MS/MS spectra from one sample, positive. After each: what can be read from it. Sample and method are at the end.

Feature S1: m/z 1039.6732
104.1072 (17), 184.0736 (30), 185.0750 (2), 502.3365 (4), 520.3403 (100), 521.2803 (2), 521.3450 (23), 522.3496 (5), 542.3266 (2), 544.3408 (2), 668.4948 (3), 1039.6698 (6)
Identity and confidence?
Best ion formula, uncertain: C52H101N2O14P2+. A better scan would help confirm this. Some main peaks are unassigned, so the spectrum may be mixed. Retention 383 s.

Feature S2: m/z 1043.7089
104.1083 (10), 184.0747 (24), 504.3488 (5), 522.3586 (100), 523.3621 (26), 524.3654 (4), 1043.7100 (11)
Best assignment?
Ion formula C52H105N2O14P2+; adduct and structure open. Some main peaks are unassigned, so the spectrum may be mixed. Retention 405 s.

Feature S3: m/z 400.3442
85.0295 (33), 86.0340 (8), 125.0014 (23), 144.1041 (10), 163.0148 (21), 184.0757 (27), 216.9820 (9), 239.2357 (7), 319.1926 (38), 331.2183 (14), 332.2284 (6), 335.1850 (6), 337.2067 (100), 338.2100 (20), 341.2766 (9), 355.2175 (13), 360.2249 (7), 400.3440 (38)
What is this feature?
Best ion formula, uncertain: C23H46NO4+. A better scan would help confirm this. Some main peaks are unassigned, so the spectrum may be mixed. Retention 407 s.

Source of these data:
Organism: Homo sapiens
Instrument: maXis
Study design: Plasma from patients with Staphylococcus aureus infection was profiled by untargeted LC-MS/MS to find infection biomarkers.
Run details: material: plasma
Project: S aureus infection biomarkers
Keywords: GNPS, Metabolomics, plasma, human
